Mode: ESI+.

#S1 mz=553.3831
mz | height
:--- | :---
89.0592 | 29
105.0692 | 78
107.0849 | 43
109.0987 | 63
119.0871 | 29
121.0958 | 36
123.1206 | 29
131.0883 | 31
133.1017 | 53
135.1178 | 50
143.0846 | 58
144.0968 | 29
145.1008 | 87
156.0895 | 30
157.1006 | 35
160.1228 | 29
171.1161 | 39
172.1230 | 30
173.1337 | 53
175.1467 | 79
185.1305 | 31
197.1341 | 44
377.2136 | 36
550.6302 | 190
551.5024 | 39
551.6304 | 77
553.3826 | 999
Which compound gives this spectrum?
By mass alone: 171.1161 C13H15+, 157.1006 C12H13+, 145.1008 C11H13+, 143.0846 C11H11+, 133.1017 C10H13+, 107.0849 C8H11+, 105.0692 C8H9+, 89.0592 C4H9O2+. No formula scored well. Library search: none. Elutes at 9.8 min.

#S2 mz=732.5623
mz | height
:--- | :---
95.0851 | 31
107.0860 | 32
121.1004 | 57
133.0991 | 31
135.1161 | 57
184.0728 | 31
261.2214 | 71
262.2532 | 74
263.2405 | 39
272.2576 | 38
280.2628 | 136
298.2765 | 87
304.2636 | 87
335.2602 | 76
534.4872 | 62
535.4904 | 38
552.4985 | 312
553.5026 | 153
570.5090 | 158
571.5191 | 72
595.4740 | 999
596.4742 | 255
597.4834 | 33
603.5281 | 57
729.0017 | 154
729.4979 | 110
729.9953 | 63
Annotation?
Ion formula C40H78NO10+; adduct and structure open. Elutes at 9.7 min.

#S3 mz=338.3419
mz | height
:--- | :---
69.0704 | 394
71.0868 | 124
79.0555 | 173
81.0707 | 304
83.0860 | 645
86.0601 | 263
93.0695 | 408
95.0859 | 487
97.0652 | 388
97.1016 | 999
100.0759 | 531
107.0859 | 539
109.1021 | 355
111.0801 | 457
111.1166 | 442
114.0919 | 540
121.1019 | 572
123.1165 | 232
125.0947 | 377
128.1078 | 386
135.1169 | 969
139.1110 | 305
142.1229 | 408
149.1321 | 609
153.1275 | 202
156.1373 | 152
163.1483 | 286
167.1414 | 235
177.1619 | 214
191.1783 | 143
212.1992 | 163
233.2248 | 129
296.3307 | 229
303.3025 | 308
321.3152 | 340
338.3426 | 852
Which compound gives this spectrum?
Likely formula C22H43NO ([M+H]+, ion C22H44NO+). Elutes at 9.8 min.
Peaks:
- 338.3426: C22H44NO+ precursor
- 321.3152: C22H41O+ (loss of NH3)
- 296.3307: C20H42N+ (loss of C2H2O)
- 163.1483: C12H19+ (loss of C10H25NO)
- 156.1373: C9H18NO+ (loss of C13H26)
- 153.1275: C10H17O+ (loss of C12H27N)
- 149.1321: C11H17+ (loss of C11H27NO)
- 142.1229: C8H16NO+ (loss of C14H28)
- 139.1110: C9H15O+ (loss of C13H29N)
- 135.1169: C10H15+
- 128.1078: C7H14NO+
- 123.1165: C9H15+
- 121.1019: C9H13+
- 114.0919: C6H12NO+
- 111.1166: C8H15+
- 111.0801: C7H11O+
- 109.1021: C8H13+
- 107.0859: C8H11+
- 100.0759: C5H10NO+
- 97.1016: C7H13+
- 97.0652: C6H9O+
- 95.0859: C7H11+
- 93.0695: C7H9+
- 86.0601: C4H8NO+
- 83.0860: C6H11+
- 81.0707: C6H9+
- 69.0704: C5H9+

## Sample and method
Source given for the study: food metagenome
MS platform: maXis
Study design: A test dataset of diverse food samples (plant, meat, dairy, fish, processed foods) analysed by untargeted LC-MS/MS for a food ontology and metabolomics workshop. Each run is a different food item; no experimental intervention is designed.
Preparation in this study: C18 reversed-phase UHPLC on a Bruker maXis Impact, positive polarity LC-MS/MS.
Method: maXis Impact C18 RP-UHPLC positive mode
Material: baby arugula
Setting: food
Study: GFOP CMI workshop test data
